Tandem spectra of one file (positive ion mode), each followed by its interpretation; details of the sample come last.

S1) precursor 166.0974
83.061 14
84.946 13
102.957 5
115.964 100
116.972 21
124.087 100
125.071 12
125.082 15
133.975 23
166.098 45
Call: Composition C8H12N3O+; not identified further. A better scan would help confirm this. Eluted at 10.1 min.

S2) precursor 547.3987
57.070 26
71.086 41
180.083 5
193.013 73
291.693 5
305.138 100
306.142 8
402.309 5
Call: C33H55O6+; most likely C33H54O6 as [M+H]+. No structure assigned. Class: Benzene and substituted derivatives. Eluted at 10.1 min.
Peak formulas, by exact mass: 305.138: C17H21O5+; 193.013: C9H5O5+; 71.086: C5H11+; 57.070: C4H9+
Candidates for C33H54O6 [M+H]+, with the chance of each: Tris(2-ethylhexyl)trimellitate, CCCCC(CC)COC(=O)c1ccc(C(=O)OCC(CC)CCCC)c(C(=O)OCC(CC)CCCC)c1 0.30; tris(6-methylheptyl) benzene-1,2,4-tricarboxylate, CC(C)CCCCCOC(=O)c1ccc(C(=O)OCCCCCC(C)C)c(C(=O)OCCCCCC(C)C)c1 0.12; trioctyl benzene-1,2,4-tricarboxylate, CCCCCCCCOC(=O)c1ccc(C(=O)OCCCCCCCC)c(C(=O)OCCCCCCCC)c1 0.11; tris(2-ethylhexyl) benzene-1,2,3-tricarboxylate, CCCCC(CC)COC(=O)c1cccc(C(=O)OCC(CC)CCCC)c1C(=O)OCC(CC)CCCC 0.04; tris(6-methylheptyl) benzene-1,2,3-tricarboxylate, CC(C)CCCCCOC(=O)c1cccc(C(=O)OCCCCCC(C)C)c1C(=O)OCCCCCC(C)C 0.04; something else 0.39

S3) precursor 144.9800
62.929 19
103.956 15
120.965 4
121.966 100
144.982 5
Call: Reads as inorganic or metal-containing ion. A better scan would help confirm this. Eluted at 9.7 min.

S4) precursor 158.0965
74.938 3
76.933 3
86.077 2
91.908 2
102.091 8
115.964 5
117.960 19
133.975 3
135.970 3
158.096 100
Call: Reads as inorganic or metal-containing ion. Eluted at 9.7 min.

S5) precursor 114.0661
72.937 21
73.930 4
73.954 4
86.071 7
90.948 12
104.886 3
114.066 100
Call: Composition C4H8N3O+; not identified further. A better scan would help confirm this. Eluted at 10.0 min.

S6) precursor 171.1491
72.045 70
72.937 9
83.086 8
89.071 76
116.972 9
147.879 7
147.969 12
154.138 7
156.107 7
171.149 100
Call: [M+H]+ of C9H18N2O; best candidate, uncertain: 3-Cyclohexyl-1,1-dimethylurea, CN(C)C(=O)NC1CCCCC1. Eluted at 10.1 min.
Peak formulas, by exact mass: 171.149: C9H19N2O+ precursor; 89.071: C3H9N2O+ (loss of C6H10); 83.086: C6H11+ (loss of C3H8N2O); 72.045: C3H6NO+ (loss of C6H13N)
Candidates for C9H18N2O [M+H]+, with the chance of each: 3-Cyclohexyl-1,1-dimethylurea, CN(C)C(=O)NC1CCCCC1 0.57; something else 0.43

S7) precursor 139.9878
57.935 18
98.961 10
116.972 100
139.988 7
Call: Reads as inorganic or metal-containing ion. Eluted at 9.7 min.

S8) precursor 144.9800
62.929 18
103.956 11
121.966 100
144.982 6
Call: Reads as inorganic or metal-containing ion. A better scan would help confirm this. Eluted at 10.2 min.

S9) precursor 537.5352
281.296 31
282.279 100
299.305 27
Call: Likely N-[2-(hexadecanoylamino)ethyl]hexadecanamide, CCCCCCCCCCCCCCCC(=O)NCCNC(=O)CCCCCCCCCCCCCCC or a close isomer (C34H68N2O2, [M+H]+). Class: Fatty Acyls. Eluted at 9.8 min.
Peak formulas, by exact mass: 299.305: C18H39N2O+; 282.279: C18H36NO+; 281.296: C18H37N2+
Candidates for C34H68N2O2 [M+H]+, with the chance of each: N-[2-(hexadecanoylamino)ethyl]hexadecanamide, CCCCCCCCCCCCCCCC(=O)NCCNC(=O)CCCCCCCCCCCCCCC 0.73; 2-hexyl-N-[2-(2-hexyldecanoylamino)ethyl]decanamide, CCCCCCCCC(CCCCCC)C(=O)NCCNC(=O)C(CCCCCC)CCCCCCCC 0.04; something else 0.23

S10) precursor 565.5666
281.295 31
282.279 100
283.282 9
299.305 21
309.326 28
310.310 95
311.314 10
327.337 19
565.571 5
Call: Likely N-[2-(hexadecanoylamino)ethyl]octadecanamide, CCCCCCCCCCCCCCCCCC(=O)NCCNC(=O)CCCCCCCCCCCCCCC or a close isomer (C36H72N2O2, [M+H]+). Class: Fatty Acyls. Eluted at 9.8 min.
Peak formulas, by exact mass: 565.571: C36H73N2O2+ precursor; 327.337: C20H43N2O+; 310.310: C20H40NO+; 309.326: C20H41N2+; 299.305: C18H39N2O+; 282.279: C18H36NO+; 281.295: C18H37N2+
Candidates for C36H72N2O2 [M+H]+, with the chance of each: N-[2-(hexadecanoylamino)ethyl]octadecanamide, CCCCCCCCCCCCCCCCCC(=O)NCCNC(=O)CCCCCCCCCCCCCCC 0.73; something else 0.27

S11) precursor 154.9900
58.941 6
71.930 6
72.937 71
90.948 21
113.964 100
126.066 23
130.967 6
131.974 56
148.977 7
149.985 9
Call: Reads as inorganic or metal-containing ion. Eluted at 9.7 min.

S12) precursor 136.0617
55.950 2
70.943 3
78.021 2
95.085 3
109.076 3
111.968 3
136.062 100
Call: Ion formula probably C5H6N5+. Eluted at 9.6 min.

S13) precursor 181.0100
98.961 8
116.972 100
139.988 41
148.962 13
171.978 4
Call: Reads as inorganic or metal-containing ion. Eluted at 10.2 min.

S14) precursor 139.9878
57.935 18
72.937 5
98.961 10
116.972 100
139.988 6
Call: Reads as inorganic or metal-containing ion. Eluted at 10.2 min.

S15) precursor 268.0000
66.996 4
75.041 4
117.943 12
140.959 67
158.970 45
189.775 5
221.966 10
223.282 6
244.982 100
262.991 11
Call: Reads as inorganic or metal-containing ion. Eluted at 9.8 min.

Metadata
Species: Mus musculus
Mass spectrometer: Q Exactive
Preparation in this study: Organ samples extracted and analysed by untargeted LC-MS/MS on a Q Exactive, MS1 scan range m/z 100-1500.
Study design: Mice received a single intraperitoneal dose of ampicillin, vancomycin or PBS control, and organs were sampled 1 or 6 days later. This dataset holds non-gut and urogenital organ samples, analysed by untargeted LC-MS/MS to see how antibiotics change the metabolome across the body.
Sample: material: blood; sex: female
Title: ABX 3D Mouse Plates 22-28
